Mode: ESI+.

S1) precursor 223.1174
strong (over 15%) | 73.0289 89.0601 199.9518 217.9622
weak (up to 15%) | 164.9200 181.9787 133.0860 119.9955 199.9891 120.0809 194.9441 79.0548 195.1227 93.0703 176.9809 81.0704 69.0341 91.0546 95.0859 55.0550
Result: [M+H]+ of C9H18O6, probably 2-[2-[2-(2-hydroxyethoxy)ethoxy]ethoxy]ethyl formate, O=COCCOCCOCCOCCO. RT 0.6 min.
Structure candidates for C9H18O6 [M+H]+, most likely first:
72% 2-[2-[2-(2-hydroxyethoxy)ethoxy]ethoxy]ethyl formate, O=COCCOCCOCCOCCO
28% other
Assigned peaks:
m/z 69.0341 C4H5O+ (C5H14O5 lost)
m/z 73.0289 C3H5O2+ (C6H14O4 lost)
m/z 79.0548 C6H7+ (C3H12O6 lost)
m/z 81.0704 C6H9+ (C3H10O6 lost)
m/z 89.0601 C4H9O2+ (piece *CCOCCO)
m/z 91.0546 C7H7+ (C2H12O6 lost)
m/z 93.0703 C7H9+ (C2H10O6 lost)
m/z 195.1227 C8H19O5+ (CO lost)

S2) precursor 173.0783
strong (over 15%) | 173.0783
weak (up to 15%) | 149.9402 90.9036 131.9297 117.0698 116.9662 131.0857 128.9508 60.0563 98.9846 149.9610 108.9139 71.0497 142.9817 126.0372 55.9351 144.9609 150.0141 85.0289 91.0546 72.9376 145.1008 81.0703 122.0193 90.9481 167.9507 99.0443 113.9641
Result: Reads as inorganic or metal-containing ion. A better scan would help confirm this. RT 0.5 min.

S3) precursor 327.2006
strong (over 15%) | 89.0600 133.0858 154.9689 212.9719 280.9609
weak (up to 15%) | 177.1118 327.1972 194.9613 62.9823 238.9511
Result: [M+H]+ of C14H30O8; probably heptaethylene glycol, OCCOCCOCCOCCOCCOCCOCCO or a near isomer. Class: Organooxygen compounds. RT 0.5 min.
Structure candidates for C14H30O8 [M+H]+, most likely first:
32% heptaethylene glycol, OCCOCCOCCOCCOCCOCCOCCO
68% other
Assigned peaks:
m/z 89.0600 C4H9O2+

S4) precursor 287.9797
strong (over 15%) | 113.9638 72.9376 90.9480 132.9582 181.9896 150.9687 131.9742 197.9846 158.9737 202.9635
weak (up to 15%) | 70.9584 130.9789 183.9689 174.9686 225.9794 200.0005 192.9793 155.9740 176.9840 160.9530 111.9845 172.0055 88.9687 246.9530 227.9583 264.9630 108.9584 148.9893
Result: Reads as inorganic or metal-containing ion. RT 0.6 min.

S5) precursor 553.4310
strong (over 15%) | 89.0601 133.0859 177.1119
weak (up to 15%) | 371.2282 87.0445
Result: C29H61O9+; most likely C29H60O9 as [M+H]+. No structure assigned. RT 0.6 min.
Structure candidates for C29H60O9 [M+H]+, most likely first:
14% CCCCCCCCCCCC(C)OCCOCCOCCOCCOCCOCCOCCOCCO
11% CCCCCCCCCCCCCOCCOCCOCCOCCOCCOCCOCCOCCO
75% other
Assigned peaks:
m/z 89.0601 C4H9O2+
m/z 371.2282 C16H35O9+ (C13H26 lost)

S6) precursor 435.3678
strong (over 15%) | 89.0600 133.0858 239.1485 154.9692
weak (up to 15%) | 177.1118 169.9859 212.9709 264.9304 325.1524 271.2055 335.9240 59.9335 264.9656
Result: [M+H]+ of C24H50O6; a weak lead is CCCCCCCCCCCCCCOCCOCCOCCOCCOCCO or something close to it. Class: Organooxygen compounds. RT 0.4 min.
Structure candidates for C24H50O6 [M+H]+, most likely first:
32% CCCCCCCCCCCCCCOCCOCCOCCOCCOCCO
3% CCCCCCCCCCCCC(C)OCCOCCOCCOCCOCCO (in silico)
65% other
Assigned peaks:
m/z 239.1485 C10H23O6+ (C14H28 lost)

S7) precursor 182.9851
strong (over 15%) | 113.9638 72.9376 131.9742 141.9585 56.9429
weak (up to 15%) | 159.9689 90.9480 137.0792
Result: Reads as inorganic or metal-containing ion. RT 0.5 min.

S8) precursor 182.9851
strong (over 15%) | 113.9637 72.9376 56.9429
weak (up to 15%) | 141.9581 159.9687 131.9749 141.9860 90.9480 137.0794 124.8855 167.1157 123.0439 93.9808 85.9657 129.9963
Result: Reads as inorganic or metal-containing ion. RT 0.2 min.

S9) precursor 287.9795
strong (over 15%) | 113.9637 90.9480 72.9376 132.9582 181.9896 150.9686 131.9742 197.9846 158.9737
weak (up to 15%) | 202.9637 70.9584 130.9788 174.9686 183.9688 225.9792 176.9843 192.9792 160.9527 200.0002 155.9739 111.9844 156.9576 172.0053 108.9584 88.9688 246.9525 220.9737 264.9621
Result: Reads as inorganic or metal-containing ion. RT 0.4 min.

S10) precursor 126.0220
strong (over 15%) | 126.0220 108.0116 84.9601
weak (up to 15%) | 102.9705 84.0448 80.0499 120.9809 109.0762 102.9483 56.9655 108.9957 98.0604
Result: Taurine, NCCS(=O)(=O)O; C2H7NO3S, [M+H]+. No standard was run. RT 0.7 min.

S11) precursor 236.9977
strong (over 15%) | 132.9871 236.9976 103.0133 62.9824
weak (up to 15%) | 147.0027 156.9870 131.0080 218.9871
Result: Candidate ion formulas, none certain: C7H10O5PS+ (73% of fragment height); C8H10ClO4S+ (67% of fragment height). RT 0.3 min.

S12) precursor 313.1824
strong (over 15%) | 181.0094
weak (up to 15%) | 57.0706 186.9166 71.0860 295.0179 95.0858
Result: The ion is C17H29O3S+. A better scan would help confirm this. Much of the strong signal is not assigned to this ion. RT 0.2 min.

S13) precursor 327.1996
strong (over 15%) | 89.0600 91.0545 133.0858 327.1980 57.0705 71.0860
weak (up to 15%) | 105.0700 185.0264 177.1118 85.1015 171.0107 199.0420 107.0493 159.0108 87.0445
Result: [M+H]+ of C14H30O8; probably heptaethylene glycol, OCCOCCOCCOCCOCCOCCOCCO or a near isomer. RT 0.0 min.
Structure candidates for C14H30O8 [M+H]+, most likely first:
40% heptaethylene glycol, OCCOCCOCCOCCOCCOCCOCCO
60% other
Assigned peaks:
m/z 57.0705 C4H9+
m/z 71.0860 C5H11+
m/z 85.1015 C6H13+
m/z 89.0600 C4H9O2+
m/z 91.0545 C7H7+
m/z 105.0700 C8H9+
m/z 327.1980 C14H31O8+ (precursor)

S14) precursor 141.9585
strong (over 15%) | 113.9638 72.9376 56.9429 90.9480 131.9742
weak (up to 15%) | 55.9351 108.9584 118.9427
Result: Reads as inorganic or metal-containing ion. RT 0.7 min.

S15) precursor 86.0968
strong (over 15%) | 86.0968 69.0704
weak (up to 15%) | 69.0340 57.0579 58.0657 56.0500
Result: C5H12N+; most likely C5H11N as [M+H]+. No structure assigned. RT 0.5 min.
Structure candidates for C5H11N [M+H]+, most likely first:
15% pentan-2-imine, CCCC(C)=N
10% Piperidine, C1CCNCC1
75% other
Assigned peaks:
m/z 56.0500 C3H6N+ (C2H6 lost)
m/z 58.0657 C3H8N+ (C2H4 lost)
m/z 69.0704 C5H9+ (NH3 lost)
m/z 86.0968 C5H12N+ (precursor)

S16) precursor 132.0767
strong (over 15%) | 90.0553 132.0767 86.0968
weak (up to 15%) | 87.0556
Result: [M+H]+ of C4H9N3O2, probably Creatine, CN(CC(=O)O)C(=N)N. RT 0.4 min.
Structure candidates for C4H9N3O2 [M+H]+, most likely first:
89% Creatine, CN(CC(=O)O)C(=N)N
11% other
Assigned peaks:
m/z 87.0556 C3H7N2O+ (CH3NO lost)
m/z 90.0553 C3H8NO2+ (CH2N2 lost)
m/z 132.0767 C4H10N3O2+ (precursor)

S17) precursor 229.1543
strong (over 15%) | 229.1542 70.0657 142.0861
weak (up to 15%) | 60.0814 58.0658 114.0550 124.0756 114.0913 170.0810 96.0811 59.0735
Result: [M]+ of C11H21N2O3, probably Tmap, CC(C(=O)N1CCCC1C(=O)[O-])[N+](C)(C)C. RT 0.5 min.
Structure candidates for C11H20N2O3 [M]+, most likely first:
70% Tmap, CC(C(=O)N1CCCC1C(=O)[O-])[N+](C)(C)C
30% other
Assigned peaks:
m/z 58.0658 C3H8N+ (C8H13NO3 lost)
m/z 60.0814 C3H10N+ protonated trimethylamine
m/z 70.0657 C4H8N+ pyrrolinium (proline/pyrrolidine immonium)
m/z 114.0550 C5H8NO2+ (C6H13NO lost)
m/z 114.0913 C6H12NO+ (C5H9NO2 lost)
m/z 124.0756 C7H10NO+ (C4H11NO2 lost)
m/z 142.0861 C7H12NO2+ (C4H9NO lost)
m/z 170.0810 C8H12NO3+ (C3H9N lost)
m/z 229.1542 C11H21N2O3+ (precursor)

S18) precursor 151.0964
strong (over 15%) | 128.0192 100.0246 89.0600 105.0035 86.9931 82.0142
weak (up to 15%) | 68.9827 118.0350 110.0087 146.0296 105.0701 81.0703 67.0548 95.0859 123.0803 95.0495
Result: The ion is C6H15O4+. Much of the strong signal is not assigned to this ion. RT 0.5 min.

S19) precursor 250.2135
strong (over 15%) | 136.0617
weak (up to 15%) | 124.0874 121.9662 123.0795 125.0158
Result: The ion is C14H29NNaO+. Another ion of the same compound would help confirm this. Much of the strong signal is not assigned to this ion. RT 0.6 min.

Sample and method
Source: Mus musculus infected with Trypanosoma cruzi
Mass spectrometer: q-exactive plus
Treatment: Trypanosoma cruzi infection
Material: left ventricle, inner wall
Health: chronic Chagas disease
Study: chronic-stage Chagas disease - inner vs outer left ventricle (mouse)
